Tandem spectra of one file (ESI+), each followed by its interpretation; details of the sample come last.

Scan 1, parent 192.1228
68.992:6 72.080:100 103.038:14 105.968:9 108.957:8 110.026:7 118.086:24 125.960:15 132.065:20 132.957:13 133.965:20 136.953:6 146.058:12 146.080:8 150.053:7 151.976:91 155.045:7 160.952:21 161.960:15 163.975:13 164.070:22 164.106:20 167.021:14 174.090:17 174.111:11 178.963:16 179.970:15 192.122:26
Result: Likely formula C8H17NO4 ([M+H]+, ion C8H18NO4+). Elutes at 0.8 min.

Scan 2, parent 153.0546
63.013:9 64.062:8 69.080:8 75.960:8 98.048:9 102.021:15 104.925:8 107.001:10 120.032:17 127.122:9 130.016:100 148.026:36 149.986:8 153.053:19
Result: The ion is C8H9O3+. A better scan would help confirm this. Elutes at 0.6 min.

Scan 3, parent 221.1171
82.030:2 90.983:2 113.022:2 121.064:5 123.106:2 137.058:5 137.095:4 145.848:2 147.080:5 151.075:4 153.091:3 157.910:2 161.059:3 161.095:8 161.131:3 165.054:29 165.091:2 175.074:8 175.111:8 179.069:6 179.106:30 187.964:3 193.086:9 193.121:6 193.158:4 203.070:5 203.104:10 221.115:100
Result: Likely formula C13H16O3 ([M+H]+, ion C13H17O3+). Estimated probability 0.77. Elutes at 0.1 min.
Assigned peaks: 221.115 C13H17O3+ precursor; 193.121 C12H17O2+; 193.086 C11H13O3+; 179.106 C11H15O2+; 179.069 C10H11O3+; 175.111 C12H15O+; 175.074 C11H11O2+; 165.091 C10H13O2+; 165.054 C9H9O3+; 161.095 C11H13O+; 161.059 C10H9O2+; 153.091 C9H13O2+; 151.075 C9H11O2+; 147.080 C10H11O+; 137.095 C9H13O+; 137.058 C8H9O2+; 121.064 C8H9O+; 113.022 C5H5O3+

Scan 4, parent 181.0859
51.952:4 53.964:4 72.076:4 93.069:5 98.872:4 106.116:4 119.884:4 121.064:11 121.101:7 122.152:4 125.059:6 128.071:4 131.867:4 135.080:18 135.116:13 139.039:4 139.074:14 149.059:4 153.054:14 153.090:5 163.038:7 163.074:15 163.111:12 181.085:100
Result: Likely formula C10H12O3 ([M+H]+, ion C10H13O3+). Estimated probability 0.81. Elutes at 0.2 min.
Assigned peaks: 181.085 C10H13O3+ precursor; 163.074 C10H11O2+; 153.090 C9H13O2+; 153.054 C8H9O3+; 149.059 C9H9O2+; 139.074 C8H11O2+; 139.039 C7H7O3+; 135.080 C9H11O+; 125.059 C7H9O2+; 121.064 C8H9O+; 93.069 C7H9+

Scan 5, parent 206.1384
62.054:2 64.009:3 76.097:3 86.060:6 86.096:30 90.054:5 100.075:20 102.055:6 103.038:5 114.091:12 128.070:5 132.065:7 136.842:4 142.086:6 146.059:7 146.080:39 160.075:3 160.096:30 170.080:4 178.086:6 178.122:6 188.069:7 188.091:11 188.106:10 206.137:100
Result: Tentatively CC(C)CC(NC(C)C(O)O)C(=O)O or a related isomer (C9H19NO4, [M+H]+). Estimated probability 0.60. Elutes at 0.7 min.
Chance of each structure for C9H19NO4 [M+H]+: CC(C)CC(NC(C)C(O)O)C(=O)O: 0.37; CCC(C)C(NC(C)C(O)O)C(=O)O: 0.08; not listed: 0.55
Assigned peaks: 206.137 C9H20NO4+ precursor; 160.096 C7H14NO3+; 146.080 C6H12NO3+; 142.086 C7H12NO2+; 132.065 C5H10NO3+; 128.070 C6H10NO2+; 114.091 C6H12NO+; 103.038 C4H7O3+; 102.055 C4H8NO2+; 100.075 C5H10NO+; 90.054 C3H8NO2+; 86.096 C5H12N+; 86.060 C4H8NO+

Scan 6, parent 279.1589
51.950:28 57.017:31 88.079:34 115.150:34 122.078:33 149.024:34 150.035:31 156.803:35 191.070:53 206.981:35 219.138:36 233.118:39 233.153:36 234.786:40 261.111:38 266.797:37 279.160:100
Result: Tentative composition C16H23O4+. Elutes at 0.5 min.

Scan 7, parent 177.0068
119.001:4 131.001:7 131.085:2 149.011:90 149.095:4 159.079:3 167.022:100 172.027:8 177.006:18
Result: Reads as metal adduct ion. Estimated probability 0.89. Elutes at 0.8 min.

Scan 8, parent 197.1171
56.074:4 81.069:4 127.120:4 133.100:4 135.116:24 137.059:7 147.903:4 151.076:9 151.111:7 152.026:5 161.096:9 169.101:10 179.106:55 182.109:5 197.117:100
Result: Likely Loliolide, CC1(C)CC(O)CC2(C)OC(=O)C=C12 or a close isomer (C11H16O3, [M+H]+). Estimated probability 0.79. Elutes at 0.2 min.
Chance of each structure for C11H16O3 [M+H]+: Loliolide, CC1(C)CC(O)CC2(C)OC(=O)C=C12: 0.44; not listed: 0.56
Assigned peaks: 197.117 C11H17O3+ precursor; 179.106 C11H15O2+; 161.096 C11H13O+; 151.111 C10H15O+; 137.059 C8H9O2+; 135.116 C10H15+; 133.100 C10H13+; 81.069 C6H9+

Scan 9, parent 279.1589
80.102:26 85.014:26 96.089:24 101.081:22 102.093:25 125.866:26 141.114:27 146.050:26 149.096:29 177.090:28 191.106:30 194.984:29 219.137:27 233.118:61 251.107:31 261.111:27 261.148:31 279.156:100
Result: Tentative composition C16H23O4+. Elutes at 0.1 min.

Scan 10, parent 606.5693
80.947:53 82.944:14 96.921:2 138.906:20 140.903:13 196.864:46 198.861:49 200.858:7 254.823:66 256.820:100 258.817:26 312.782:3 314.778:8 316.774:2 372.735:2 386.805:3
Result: Reads as inorganic or metal-containing ion. Estimated probability 0.80. Elutes at 0.6 min.

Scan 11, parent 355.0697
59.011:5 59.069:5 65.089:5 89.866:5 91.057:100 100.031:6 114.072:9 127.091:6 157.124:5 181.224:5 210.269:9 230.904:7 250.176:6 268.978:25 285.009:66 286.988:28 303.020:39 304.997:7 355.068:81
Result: Reads as siloxane background ion. A better scan would help confirm this. Estimated probability 0.93. Elutes at 0.1 min.

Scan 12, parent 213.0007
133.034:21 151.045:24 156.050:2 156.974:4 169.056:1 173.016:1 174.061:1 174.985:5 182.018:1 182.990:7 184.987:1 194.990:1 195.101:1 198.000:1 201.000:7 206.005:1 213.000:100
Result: Precursor loses CH2O to 182.990, HPO3 to 133.034. Elutes at 0.7 min.

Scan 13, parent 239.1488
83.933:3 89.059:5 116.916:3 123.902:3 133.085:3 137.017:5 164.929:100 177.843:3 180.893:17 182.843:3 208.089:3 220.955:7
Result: The ion is C10H23O6+. A better scan would help confirm this. Some main peaks are unassigned, so the spectrum may be mixed. Elutes at 0.6 min.

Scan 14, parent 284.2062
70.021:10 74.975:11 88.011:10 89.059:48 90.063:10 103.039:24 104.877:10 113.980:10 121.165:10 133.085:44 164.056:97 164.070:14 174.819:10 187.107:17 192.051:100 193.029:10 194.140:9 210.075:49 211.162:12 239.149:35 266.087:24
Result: The ion is C12H30NO6+. A better scan would help confirm this. Elutes at 0.8 min.

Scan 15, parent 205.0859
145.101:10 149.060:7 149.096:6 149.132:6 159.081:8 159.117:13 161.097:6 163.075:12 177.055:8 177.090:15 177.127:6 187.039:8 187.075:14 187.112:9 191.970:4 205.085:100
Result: The ion is C12H13O3+. A better scan would help confirm this. Estimated probability 0.98. Elutes at 0.2 min.
Assigned peaks: 205.085 C12H13O3+ precursor; 187.075 C12H11O2+; 177.090 C11H13O2+; 177.055 C10H9O3+; 163.075 C10H11O2+; 149.096 C10H13O+; 149.060 C9H9O2+

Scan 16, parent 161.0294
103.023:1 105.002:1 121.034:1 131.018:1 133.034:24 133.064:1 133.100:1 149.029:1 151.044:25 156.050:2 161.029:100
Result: Reads as magnesium adduct ion (MgC4H9O5+). Estimated probability 0.55. Elutes at 0.7 min.

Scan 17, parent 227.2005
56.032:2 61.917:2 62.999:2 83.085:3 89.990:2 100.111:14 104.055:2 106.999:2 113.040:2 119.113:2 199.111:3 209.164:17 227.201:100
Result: Tentative composition C14H27O2+. The call may need more than this one scan. Elutes at 0.2 min.

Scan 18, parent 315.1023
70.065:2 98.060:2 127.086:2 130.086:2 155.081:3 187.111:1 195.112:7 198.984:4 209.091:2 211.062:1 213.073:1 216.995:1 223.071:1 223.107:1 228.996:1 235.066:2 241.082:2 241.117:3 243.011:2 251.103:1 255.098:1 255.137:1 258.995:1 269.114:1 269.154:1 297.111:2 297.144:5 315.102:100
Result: Small ions: 130.086 C6H12NO2+, 98.060 C5H8NO+, 70.065 C4H8N+. Possible markers: 70.065 (proline immonium). Elutes at 0.6 min.

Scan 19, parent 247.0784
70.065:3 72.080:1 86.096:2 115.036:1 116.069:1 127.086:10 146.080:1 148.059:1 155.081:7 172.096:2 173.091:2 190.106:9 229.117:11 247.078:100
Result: Small ions: 173.091 C7H13N2O3+, 155.081 C7H11N2O2+, 127.086 C6H11N2O+, 72.080 C4H10N+, 70.065 C4H8N+. Possible markers: 70.065 (proline immonium). Elutes at 0.8 min.

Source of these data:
Source given for the study: environmental samples
Instrument: LTQ Orbitrap Elite
Material: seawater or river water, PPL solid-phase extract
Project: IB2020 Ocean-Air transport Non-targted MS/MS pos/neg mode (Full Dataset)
